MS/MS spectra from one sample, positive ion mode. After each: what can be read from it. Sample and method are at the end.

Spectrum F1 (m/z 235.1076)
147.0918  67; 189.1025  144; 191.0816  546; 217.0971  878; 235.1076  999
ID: Neutral losses: H2O to 217.0971, CH2O2 to 189.1025. Assigned ions: 217.0971 C12H13N2O2+, 191.0816 C10H11N2O2+, 189.1025 C11H13N2O+. [M+H]+ of C12H14N2O3; best candidate, uncertain: 4-(2-hydroxyethyl)-6,7-dimethyl-1H-quinoxaline-2,3-dione, Cc1cc2[nH]c(=O)c(=O)n(CCO)c2cc1C. RT = 10.6 min.
Candidates for C12H14N2O3 [M+H]+, with the chance of each: 4-(2-hydroxyethyl)-6,7-dimethyl-1H-quinoxaline-2,3-dione, Cc1cc2[nH]c(=O)c(=O)n(CCO)c2cc1C, p=56%; not listed, p=44%

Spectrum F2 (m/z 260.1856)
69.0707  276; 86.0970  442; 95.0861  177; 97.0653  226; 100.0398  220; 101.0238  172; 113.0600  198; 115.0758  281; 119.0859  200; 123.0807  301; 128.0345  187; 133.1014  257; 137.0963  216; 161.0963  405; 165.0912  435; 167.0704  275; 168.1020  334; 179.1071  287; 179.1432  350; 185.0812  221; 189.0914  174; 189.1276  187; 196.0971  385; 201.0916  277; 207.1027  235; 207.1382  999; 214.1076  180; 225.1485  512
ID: Neutral losses: H2O + NH3 to 225.1485. Main product ions: 225.1485 C13H21O3+, 207.1382 C13H19O2+. Tentative composition C13H26NO4+. RT = 11.3 min

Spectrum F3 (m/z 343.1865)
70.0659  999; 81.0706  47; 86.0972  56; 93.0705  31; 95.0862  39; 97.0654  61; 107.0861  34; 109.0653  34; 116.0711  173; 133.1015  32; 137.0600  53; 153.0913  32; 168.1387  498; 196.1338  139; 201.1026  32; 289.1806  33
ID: Likely formula C16H26N2O6 ([M+H]+, ion C16H27N2O6+). This scan alone may not settle the call. RT = 11.4 min

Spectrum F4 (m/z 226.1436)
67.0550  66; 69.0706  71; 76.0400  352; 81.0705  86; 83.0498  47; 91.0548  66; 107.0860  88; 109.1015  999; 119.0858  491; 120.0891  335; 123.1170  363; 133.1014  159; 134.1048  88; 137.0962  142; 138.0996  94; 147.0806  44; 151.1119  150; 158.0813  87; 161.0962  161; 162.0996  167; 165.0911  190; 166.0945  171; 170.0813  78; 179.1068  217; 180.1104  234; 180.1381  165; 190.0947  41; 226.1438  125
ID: Neutral losses: CH2O2 to 180.1381, C2H5NO2 to 151.1119. Likely formula C12H19NO3 ([M+H]+, ion C12H20NO3+). This scan alone may not settle the call. RT = 10.5 min

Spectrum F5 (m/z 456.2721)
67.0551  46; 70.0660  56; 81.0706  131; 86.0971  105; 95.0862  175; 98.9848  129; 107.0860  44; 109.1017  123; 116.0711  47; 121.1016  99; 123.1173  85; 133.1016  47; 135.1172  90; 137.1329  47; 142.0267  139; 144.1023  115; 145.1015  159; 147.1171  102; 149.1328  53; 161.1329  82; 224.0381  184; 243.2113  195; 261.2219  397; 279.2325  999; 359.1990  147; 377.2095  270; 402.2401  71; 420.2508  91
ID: Candidate ion formulas, none certain: C20H43NO8P+ (95% of fragment height); C22H38N3O7+ (96% of fragment height). The first would be C20H42NO8P as [M+H]+. Under C20H43NO8P+: fragments: 279.2325 C18H31O2+, 261.2219 C18H29O+. RT = 11.0 min

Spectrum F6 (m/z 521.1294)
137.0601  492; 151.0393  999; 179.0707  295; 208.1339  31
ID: Peaks explained: 179.0707 C10H11O3+, 151.0393 C8H7O3+, 137.0601 C8H9O2+. Tentative composition C24H25O13+. RT = 11.4 min

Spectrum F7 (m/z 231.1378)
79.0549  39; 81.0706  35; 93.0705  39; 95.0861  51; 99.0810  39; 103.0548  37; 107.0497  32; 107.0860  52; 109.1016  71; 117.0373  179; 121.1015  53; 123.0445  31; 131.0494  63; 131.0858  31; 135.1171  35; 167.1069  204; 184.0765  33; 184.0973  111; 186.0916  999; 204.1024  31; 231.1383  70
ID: The ion is C15H19O2+. This scan alone may not settle the call. Some main peaks are unassigned, so the spectrum may be mixed. RT = 11.0 min

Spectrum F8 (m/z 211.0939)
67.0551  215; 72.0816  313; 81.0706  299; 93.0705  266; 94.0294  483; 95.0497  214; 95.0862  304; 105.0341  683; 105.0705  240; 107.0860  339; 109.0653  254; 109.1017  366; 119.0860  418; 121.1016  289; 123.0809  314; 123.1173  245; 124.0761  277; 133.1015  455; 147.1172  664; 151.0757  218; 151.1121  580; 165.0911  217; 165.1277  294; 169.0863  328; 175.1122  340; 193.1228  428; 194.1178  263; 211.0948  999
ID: Tentative composition C9H16NaO4+. This scan alone may not settle the call. RT = 11.4 min

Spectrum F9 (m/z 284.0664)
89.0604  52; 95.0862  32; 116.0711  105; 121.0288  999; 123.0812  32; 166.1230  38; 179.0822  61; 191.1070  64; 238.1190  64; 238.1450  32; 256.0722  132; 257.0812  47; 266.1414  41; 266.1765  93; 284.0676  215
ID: Neutral losses: CO to 256.0722. Low-mass fragments fit 116.0711 C5H10NO2+, 89.0604 C4H9O2+. Candidate ion formulas, none certain: C14H10N3O4+ (47% of fragment height). RT = 11.3 min

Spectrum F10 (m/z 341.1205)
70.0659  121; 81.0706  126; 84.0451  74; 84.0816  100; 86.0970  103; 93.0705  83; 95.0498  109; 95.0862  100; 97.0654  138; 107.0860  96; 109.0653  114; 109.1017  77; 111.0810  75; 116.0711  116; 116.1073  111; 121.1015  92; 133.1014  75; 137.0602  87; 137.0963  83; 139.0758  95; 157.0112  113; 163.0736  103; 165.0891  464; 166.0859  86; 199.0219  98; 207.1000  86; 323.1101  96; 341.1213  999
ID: Neutral losses: H2O to 323.1101, C6H8O6 to 165.0891. Low-mass fragments fit 97.0654 C6H9O+, 81.0706 C6H9+, 70.0659 C4H8N+. Commonly read as 70.0659 (proline immonium), though other structures fit. RT = 10.8 min

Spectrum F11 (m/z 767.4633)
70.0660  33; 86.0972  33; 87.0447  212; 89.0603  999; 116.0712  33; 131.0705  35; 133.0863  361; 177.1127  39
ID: Main product ions: 133.0863 C6H13O3+, 89.0603 C4H9O2+, 87.0447 C4H7O2+. [M+H]+ of C34H70O18, probably HO-PEG17-OH, OCCOCCOCCOCCOCCOCCOCCOCCOCCOCCOCCOCCOCCOCCOCCOCCOCCO. Class: Organooxygen compounds. RT = 10.6 min.
Candidates for C34H70O18 [M+H]+, with the chance of each: HO-PEG17-OH, OCCOCCOCCOCCOCCOCCOCCOCCOCCOCCOCCOCCOCCOCCOCCOCCOCCO, p=80%; not listed, p=20%

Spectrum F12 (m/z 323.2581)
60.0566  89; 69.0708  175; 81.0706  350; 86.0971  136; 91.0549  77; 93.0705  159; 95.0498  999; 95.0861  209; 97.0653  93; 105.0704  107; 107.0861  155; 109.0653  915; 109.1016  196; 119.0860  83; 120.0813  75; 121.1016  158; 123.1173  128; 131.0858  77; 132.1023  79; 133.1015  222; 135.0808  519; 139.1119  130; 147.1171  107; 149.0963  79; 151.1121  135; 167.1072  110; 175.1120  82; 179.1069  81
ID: Low-mass fragments fit 109.0653 C7H9O+, 95.0498 C6H7O+, 81.0706 C6H9+. RT = 11.3 min

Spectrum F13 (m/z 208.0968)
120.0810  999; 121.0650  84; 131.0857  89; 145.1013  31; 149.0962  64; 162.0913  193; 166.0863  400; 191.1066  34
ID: Neutral losses: C2H2O to 166.0863, CH2O2 to 162.0913. Fragment formulas: 166.0863 C9H12NO2+, 120.0810 C8H10N+. [M+H]+ of C11H13NO3, probably N-acetylphenylalanine, CC(=O)NC(Cc1ccccc1)C(=O)O. Class: Carboxylic acids and derivatives. RT = 10.8 min.
Candidates for C11H13NO3 [M+H]+, with the chance of each: N-acetylphenylalanine, CC(=O)NC(Cc1ccccc1)C(=O)O, p=80%; not listed, p=20%

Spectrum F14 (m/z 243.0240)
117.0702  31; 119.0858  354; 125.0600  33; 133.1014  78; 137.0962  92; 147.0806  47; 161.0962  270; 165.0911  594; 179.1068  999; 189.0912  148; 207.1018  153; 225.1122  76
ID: Not annotated. RT = 10.5 min

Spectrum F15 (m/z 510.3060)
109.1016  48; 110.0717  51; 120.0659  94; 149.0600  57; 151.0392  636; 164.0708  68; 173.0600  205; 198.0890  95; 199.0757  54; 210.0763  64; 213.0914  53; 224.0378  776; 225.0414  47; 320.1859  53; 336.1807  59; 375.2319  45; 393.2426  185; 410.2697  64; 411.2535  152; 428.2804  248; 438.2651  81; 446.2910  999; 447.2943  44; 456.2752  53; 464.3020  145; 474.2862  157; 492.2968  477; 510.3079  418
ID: Neutral losses: H2O to 492.2968, 2 H2O to 474.2862, CH2O2 to 464.3020, CH2O2 + H2O to 446.2910. Low-mass fragments fit 120.0659 C4H10NO3+, 110.0717 C5H8N3+. Candidate ion formulas, none certain: C25H45NNaO8+ (100% of fragment height). RT = 11.0 min

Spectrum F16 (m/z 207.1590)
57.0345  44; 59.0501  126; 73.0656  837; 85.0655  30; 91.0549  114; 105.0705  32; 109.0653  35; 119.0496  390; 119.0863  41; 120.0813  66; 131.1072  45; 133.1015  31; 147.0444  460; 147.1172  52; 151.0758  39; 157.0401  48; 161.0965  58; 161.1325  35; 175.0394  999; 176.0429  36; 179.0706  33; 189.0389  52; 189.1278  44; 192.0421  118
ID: Tentative composition C10H23O4+. This spectrum alone may not be enough to confirm it. Some main peaks are unassigned, so the spectrum may be mixed. RT = 11.0 min

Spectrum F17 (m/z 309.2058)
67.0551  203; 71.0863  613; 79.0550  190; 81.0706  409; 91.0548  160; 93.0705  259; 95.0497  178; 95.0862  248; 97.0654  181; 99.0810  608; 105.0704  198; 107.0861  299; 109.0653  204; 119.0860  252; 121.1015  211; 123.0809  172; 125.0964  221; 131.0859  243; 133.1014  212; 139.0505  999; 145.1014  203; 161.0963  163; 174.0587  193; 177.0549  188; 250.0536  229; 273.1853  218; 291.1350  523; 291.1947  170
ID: Neutral losses: 2 H2O to 273.1853. Peaks explained: 107.0861 C8H11+, 99.0810 C6H11O+, 81.0706 C6H9+, 71.0863 C5H11+. The ion is C18H29O4+. RT = 11.0 min

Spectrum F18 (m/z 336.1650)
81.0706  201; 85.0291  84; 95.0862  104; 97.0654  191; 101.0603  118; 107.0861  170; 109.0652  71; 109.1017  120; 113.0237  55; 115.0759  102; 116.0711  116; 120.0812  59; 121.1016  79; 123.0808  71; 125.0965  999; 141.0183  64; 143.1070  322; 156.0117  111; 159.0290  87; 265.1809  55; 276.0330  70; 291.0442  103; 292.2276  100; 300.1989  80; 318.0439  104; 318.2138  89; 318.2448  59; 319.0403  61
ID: Likely formula C14H22O8 ([M+NH4]+, ion C14H26NO8+). RT = 10.8 min

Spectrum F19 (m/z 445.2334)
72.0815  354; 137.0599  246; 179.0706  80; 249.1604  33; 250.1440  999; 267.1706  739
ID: Main product ions: 267.1706 C14H23N2O3+, 250.1440 C14H20NO3+, 137.0599 C8H9O2+, 72.0815 C4H10N+. [M+H]+ of C24H32N2O6; best candidate, uncertain: JBIR-94, COc1cc(CCC(=O)NCCCCNC(=O)CCc2ccc(O)c(OC)c2)ccc1O. Class: Phenols. RT = 11.3 min.
Candidates for C24H32N2O6 [M+H]+, with the chance of each: JBIR-94, COc1cc(CCC(=O)NCCCCNC(=O)CCc2ccc(O)c(OC)c2)ccc1O, p=70%; not listed, p=30%

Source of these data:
Source given for the study: C57BL/6
Acquired on: Q-Exactive
Study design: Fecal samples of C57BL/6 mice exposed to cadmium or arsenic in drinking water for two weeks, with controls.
Sample metadata: method: nanoLC Q-Exactive positive DDA
Data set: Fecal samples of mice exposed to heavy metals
